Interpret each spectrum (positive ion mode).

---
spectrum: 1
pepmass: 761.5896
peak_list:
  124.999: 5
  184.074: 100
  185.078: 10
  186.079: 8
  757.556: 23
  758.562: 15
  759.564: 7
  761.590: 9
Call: Probably PC 34:1, C42H82NO8P, as [M+H]+. The selected precursor is its M+1 isotope peak. Estimated probability 0.82. RT = 474 s

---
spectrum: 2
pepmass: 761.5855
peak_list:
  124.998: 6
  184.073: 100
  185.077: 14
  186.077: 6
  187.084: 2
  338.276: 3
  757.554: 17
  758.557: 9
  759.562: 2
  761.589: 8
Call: [M+H]+ of PC 34:1, C42H82NO8P. The selected precursor is its M+1 isotope peak. Estimated probability 0.90. RT = 505 s

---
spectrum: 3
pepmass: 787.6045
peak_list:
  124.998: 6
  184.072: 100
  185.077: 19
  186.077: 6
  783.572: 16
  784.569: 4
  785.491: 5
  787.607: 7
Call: Ion formula C44H85NO8P+; adduct and structure open. Class: Glycerophospholipids. The selected precursor is its M+1 isotope peak. Estimated probability 0.95. RT = 551 s

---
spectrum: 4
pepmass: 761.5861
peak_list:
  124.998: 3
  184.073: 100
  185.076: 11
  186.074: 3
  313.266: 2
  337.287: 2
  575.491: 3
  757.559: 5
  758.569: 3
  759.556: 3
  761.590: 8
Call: Probably PC 34:1, C42H82NO8P, as [M+H]+. The selected precursor is its M+1 isotope peak. Estimated probability 0.71. RT = 569 s

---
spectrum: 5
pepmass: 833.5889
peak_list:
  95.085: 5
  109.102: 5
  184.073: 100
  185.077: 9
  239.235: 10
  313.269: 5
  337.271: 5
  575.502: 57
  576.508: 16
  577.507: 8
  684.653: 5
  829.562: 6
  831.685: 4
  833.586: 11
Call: Probably PC 40:7, C48H82NO8P, as [M+H]+. The selected precursor is its M+1 isotope peak. Estimated probability 0.79. RT = 591 s

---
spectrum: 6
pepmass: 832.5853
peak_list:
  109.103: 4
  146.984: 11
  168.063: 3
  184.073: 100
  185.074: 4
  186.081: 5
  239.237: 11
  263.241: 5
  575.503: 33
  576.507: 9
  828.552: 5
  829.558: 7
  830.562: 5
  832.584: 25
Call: C48H83NO8P+; most likely C48H82NO8P as [M+H]+. No structure assigned. Class: Glycerophospholipids. Estimated probability 0.85. RT = 592 s.
Peak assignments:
  832.584 precursor
  575.503 C37H67O4+
  239.237 C16H31O+
  146.984 C4H4O4P+

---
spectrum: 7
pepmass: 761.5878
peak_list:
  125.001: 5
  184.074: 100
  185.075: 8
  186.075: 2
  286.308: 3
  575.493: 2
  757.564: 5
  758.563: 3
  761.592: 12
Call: Probably PC 34:1, C42H82NO8P, as [M+H]+. The selected precursor is its M+1 isotope peak. Estimated probability 0.84. RT = 602 s

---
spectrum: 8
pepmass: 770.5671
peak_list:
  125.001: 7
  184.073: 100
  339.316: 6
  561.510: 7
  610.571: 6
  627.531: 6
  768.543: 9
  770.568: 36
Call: Best ion formula, uncertain: C43H81NO8P+. Class: Glycerophospholipids. Estimated probability 0.86. RT = 612 s.
Peak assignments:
  770.568 precursor
  627.531 C41H71O4+ loss of C2H10NO4P
  125.001 C2H6O4P+

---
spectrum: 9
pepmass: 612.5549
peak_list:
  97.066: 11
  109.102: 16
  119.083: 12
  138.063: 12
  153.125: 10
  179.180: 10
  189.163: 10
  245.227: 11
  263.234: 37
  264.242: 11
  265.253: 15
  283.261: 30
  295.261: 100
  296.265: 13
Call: C37H74NO5+; most likely C37H70O5 as [M+NH4]+. No structure assigned. Estimated probability 0.89. RT = 628 s.
Peak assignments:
  295.261 C19H35O2+
  283.261 C18H35O2+
  265.253 C18H33O+
  245.227 C18H29+
  189.163 C14H21+
  179.180 C13H23+
  109.102 C8H13+

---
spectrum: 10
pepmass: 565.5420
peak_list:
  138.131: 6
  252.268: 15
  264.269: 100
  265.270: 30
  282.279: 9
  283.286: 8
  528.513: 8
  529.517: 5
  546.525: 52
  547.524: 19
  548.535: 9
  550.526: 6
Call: Probably Cer 36:2;O2, C36H69NO3, as [M+H]+. The selected precursor is its M+1 isotope peak. Estimated probability 0.74. RT = 629 s

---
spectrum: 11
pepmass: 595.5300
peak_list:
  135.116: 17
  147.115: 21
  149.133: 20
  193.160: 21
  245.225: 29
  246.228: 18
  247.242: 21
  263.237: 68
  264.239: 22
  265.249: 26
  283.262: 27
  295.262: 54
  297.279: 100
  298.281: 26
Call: Formula candidates: C37H71O5+ (score 0.72, explains 52%). Top candidate: [M+H]+ of C37H70O5. Assuming C37H71O5+: assigned ions: 297.279 C19H37O2+, 295.262 C19H35O2+, 283.262 C18H35O2+, 263.237 C18H31O+, 247.242 C18H31+, 245.225 C18H29+, 149.133 C11H17+, 135.116 C10H15+. RT = 637 s

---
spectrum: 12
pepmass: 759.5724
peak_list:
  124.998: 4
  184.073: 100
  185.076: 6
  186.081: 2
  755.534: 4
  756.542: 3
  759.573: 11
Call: Tentatively the lipid PC 34:2 (C42H80NO8P, [M+H]+). The selected precursor is its M+1 isotope peak. Estimated probability 0.50. RT = 650 s

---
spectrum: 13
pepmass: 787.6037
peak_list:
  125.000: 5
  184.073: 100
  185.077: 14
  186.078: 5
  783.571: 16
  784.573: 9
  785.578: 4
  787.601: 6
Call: Ion formula C44H85NO8P+; adduct and structure open. Class: Glycerophospholipids. The selected precursor is its M+1 isotope peak. Estimated probability 0.97. RT = 650 s

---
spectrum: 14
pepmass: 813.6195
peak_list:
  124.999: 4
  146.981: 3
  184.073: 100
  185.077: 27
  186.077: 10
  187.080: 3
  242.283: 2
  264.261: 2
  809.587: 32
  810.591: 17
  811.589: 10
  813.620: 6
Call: Probably PC 38:3, C46H86NO8P, as [M+H]+. The selected precursor is its M+1 isotope peak. Estimated probability 0.87. RT = 651 s

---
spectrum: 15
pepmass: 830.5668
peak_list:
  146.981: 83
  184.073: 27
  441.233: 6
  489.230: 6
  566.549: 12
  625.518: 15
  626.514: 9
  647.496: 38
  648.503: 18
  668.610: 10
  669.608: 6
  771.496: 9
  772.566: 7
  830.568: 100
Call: C46H82NNaO8P+; most likely C46H82NO8P as [M+Na]+. No structure assigned. Estimated probability 0.73. RT = 652 s.
Peak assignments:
  830.568 precursor
  771.496 C43H73NaO8P+ loss of C3H9N
  566.549 C36H72NO3+
  146.981 C2H5NaO4P+

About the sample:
Instrument: maXis
Study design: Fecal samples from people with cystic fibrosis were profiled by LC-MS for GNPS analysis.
This injection: run type: blank
Project: CF Fecal study
Tags: cystic fibrosis, fecal
Accession: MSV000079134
